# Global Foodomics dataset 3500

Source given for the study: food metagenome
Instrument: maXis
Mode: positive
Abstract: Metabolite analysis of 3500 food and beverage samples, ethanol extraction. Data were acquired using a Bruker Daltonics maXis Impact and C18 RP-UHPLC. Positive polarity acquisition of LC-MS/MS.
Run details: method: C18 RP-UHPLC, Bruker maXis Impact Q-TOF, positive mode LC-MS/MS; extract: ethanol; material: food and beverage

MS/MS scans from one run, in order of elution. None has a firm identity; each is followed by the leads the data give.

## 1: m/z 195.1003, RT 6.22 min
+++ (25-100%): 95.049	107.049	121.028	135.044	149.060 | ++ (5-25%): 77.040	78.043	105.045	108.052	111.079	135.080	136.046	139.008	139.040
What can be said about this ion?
Best ion formula, uncertain: C9H16NaO3+. Possibly formed in the source. Much of the strong signal is not assigned to this ion.

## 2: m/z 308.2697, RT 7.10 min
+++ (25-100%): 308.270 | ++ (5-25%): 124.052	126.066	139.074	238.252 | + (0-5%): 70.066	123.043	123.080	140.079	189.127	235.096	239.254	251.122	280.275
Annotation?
Formula candidates: C18H34N3O+ (49% of fragment height). Precursor loses CO to 280.275. Fragments with one fitting formula: 126.066 C5H8N3O+.

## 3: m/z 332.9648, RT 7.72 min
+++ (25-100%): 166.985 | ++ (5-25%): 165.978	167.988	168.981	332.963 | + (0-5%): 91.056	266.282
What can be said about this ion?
Possibly a dimer of the ion at 166.985. Formula candidates: C7H8N2NaO8P2+ (68% of fragment height).

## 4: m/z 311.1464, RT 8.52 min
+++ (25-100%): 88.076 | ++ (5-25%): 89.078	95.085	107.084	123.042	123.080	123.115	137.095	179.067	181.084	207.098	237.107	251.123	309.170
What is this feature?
Best ion formula, uncertain: C14H24NaO6+. The call may need more than this one scan. Much of the strong signal is not assigned to this ion.

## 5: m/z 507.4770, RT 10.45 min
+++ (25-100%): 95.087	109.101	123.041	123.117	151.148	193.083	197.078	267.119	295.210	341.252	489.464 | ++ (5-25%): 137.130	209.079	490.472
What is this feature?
Precursor loses H2O to 489.464. Fragments with one fitting formula: 151.148 C11H19+, 123.117 C9H15+, 109.101 C8H13+.
